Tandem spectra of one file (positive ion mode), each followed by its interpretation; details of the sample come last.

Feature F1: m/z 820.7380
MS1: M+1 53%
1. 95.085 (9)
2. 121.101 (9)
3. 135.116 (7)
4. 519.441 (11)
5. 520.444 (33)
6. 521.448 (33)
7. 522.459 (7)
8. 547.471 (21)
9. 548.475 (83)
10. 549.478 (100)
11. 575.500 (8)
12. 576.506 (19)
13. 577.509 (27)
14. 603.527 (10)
Composition C51H98NO6+; not identified further. This scan alone may not settle the call. Retention time: 686 s. Energy setting: 35.

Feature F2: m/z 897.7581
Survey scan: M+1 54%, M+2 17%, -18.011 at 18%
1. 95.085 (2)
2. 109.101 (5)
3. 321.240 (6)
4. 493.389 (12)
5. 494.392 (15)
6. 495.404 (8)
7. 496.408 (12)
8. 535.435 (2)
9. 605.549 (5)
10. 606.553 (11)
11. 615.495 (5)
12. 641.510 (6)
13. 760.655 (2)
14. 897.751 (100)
Fragments with one fitting formula: 109.101 C8H13+, 95.085 C7H11+. No confident formula. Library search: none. Retention time: 686 s. Energy setting: 35.

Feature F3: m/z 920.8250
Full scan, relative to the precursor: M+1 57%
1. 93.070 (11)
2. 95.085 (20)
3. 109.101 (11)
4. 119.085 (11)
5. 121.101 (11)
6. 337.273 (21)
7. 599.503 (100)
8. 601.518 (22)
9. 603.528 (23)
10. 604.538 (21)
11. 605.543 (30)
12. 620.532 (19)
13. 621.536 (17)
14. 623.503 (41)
Composition C57H110NO7+; not identified further. This scan alone may not settle the call. Retention time: 689 s. Energy setting: 35.

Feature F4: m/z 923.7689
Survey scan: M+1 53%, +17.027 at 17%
1. 95.085 (1) = C7H11+
2. 133.085 (2)
3. 177.112 (1)
4. 321.239 (5) = C18H34NaO3+
5. 600.509 (1)
6. 601.511 (2)
7. 602.513 (1)
8. 603.531 (1)
9. 604.533 (2)
10. 606.552 (1)
11. 625.514 (3) = C39H70NaO4+
12. 641.511 (11)
13. 797.661 (2)
14. 923.766 (100) = C57H104NaO7+ (precursor)
Tentative composition C57H104NaO7+. Retention time: 690 s. Energy setting: 35.

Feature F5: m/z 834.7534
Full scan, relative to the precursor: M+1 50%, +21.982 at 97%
1. 89.059 (66)
2. 117.091 (12) = C6H13O2+
3. 120.053 (8)
4. 131.966 (8)
5. 133.086 (100)
6. 146.859 (9)
7. 159.958 (13)
8. 173.220 (9)
9. 177.112 (45)
10. 227.200 (12) = C14H27O2+
11. 315.288 (12) = C19H39O3+
12. 635.387 (23)
13. 697.187 (12)
14. 817.589 (36)
Tentative composition C52H100NO6+. Retention time: 691 s. Energy setting: 35.

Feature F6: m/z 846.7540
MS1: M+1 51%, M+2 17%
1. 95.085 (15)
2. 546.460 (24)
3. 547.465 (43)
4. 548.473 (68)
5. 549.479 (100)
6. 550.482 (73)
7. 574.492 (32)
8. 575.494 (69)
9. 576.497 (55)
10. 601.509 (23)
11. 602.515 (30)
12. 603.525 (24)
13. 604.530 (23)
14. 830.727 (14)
Composition C53H100NO6+; not identified further. Retention time: 691 s. Energy setting: 35.

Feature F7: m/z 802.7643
1. 262.253 (6) = C18H32N+
2. 264.268 (36) = C18H34N+
3. 282.278 (17) = C18H36NO+
4. 283.262 (7) = C18H35O2+
5. 300.290 (12) = C18H38NO2+
6. 355.699 (6)
7. 388.793 (6)
8. 460.187 (6)
9. 520.509 (100) = C34H66NO2+
10. 533.373 (6)
11. 538.521 (6)
12. 546.525 (8) = C36H68NO2+
13. 564.535 (12) = C36H70NO3+
14. 802.759 (12) = C52H100NO4+ (precursor)
Tentative composition C52H100NO4+. Retention time: 693 s. Energy setting: 35.
Candidates for C52H99NO4 [M+H]+, with the chance of each: CCCCCCCCC=CCCCCCCCC(=O)OCC(NC(=O)CCCCCCCCCCCCCCC)C(O)C=CCCCCCCCCCCCCC 29%; CCCCCCCCC=CCCCCCCCC(=O)NC(COC(=O)CCCCCCCCCCCCCCC)C(O)C=CCCCCCCCCCCCCC 7%; none of these 64%

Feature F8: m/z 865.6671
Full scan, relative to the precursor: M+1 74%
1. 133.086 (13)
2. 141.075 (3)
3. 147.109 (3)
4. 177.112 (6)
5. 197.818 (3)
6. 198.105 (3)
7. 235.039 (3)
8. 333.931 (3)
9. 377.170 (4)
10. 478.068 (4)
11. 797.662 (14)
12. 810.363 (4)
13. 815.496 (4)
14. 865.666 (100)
Tentative composition C53H94KO6+. This ion alone may not settle the call. Retention time: 694 s. Energy setting: 35.

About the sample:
Species: Homo sapiens
Acquired on: Obitrap ID-X Tribrid
Study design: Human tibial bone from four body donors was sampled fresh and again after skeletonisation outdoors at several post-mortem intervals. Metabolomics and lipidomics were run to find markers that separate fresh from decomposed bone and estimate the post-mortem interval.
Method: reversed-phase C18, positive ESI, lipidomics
Time: 2-10 days (fresh, pre-placement)
Material: tibial bone
Clinical group: deceased body donor
Decomposition stage: Fresh
Project: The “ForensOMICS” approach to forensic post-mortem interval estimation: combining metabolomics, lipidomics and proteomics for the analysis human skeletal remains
